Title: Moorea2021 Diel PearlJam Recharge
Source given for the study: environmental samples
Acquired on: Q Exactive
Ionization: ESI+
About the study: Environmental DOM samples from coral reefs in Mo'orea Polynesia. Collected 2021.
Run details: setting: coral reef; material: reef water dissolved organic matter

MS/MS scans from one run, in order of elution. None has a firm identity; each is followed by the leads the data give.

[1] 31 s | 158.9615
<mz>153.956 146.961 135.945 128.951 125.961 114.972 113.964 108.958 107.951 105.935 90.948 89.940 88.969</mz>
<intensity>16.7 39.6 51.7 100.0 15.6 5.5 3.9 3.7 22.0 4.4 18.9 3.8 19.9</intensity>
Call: Likely inorganic or metal-containing ion. Confidence 0.80.

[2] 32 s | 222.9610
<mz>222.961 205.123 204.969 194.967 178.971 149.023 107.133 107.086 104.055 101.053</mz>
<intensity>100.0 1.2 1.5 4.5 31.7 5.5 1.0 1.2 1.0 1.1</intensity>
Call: Likely inorganic or metal-containing ion. Confidence 0.80.

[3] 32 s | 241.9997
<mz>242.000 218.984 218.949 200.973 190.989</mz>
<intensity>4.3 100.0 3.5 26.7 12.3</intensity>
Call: Likely inorganic or metal-containing ion. Confidence 0.80.

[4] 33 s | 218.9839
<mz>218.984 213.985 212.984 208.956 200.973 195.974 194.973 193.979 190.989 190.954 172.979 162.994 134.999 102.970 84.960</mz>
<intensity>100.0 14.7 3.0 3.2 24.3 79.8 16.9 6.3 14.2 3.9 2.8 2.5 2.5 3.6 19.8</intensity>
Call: Likely inorganic or metal-containing ion. Confidence 0.80.

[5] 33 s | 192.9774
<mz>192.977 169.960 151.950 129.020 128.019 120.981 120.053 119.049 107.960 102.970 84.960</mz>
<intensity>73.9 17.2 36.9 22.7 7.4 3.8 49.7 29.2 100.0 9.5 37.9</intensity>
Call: Reads as calcium adduct ion (CaC3H4N3O3Na+). Confidence 0.76.

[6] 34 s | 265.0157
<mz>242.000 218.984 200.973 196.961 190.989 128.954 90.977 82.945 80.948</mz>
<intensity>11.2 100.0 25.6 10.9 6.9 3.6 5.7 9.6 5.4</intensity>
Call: Likely metal adduct ion. Confidence 0.66.

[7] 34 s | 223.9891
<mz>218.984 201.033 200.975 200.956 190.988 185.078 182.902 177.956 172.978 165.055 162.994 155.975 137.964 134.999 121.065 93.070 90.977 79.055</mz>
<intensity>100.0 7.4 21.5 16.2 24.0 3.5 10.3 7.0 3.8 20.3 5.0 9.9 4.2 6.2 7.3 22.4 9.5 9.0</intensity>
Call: Likely inorganic or metal-containing ion. Confidence 0.80.

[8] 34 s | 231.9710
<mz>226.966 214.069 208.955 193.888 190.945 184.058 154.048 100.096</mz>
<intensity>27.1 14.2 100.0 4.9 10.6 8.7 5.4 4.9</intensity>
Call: Likely inorganic or metal-containing ion. Confidence 0.80.

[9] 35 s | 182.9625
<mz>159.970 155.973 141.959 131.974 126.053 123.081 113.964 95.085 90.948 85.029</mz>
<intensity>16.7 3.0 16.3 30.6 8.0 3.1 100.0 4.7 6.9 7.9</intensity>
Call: Likely inorganic or metal-containing ion. Confidence 0.80.

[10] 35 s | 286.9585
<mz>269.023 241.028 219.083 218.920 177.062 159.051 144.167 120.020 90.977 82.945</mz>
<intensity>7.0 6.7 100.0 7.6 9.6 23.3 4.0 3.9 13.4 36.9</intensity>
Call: Likely inorganic or metal-containing ion. A better scan would help confirm this. Confidence 0.78.

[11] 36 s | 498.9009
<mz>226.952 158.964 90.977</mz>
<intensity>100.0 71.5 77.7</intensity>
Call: Reads as salt cluster ion (C7H3O10F6Na6+). Confidence 0.96.

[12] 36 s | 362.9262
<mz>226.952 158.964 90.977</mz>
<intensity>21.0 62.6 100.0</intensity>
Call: Likely inorganic or metal-containing ion. Confidence 0.80.

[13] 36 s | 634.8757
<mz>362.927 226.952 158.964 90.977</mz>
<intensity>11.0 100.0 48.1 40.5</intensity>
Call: Likely inorganic or metal-containing ion. Confidence 0.80.

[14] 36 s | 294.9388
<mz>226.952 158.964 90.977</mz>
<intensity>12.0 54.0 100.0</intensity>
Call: Likely inorganic or metal-containing ion. Confidence 0.80.

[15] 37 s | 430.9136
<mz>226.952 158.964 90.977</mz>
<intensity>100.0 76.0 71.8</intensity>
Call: Likely inorganic or metal-containing ion. Confidence 0.80.
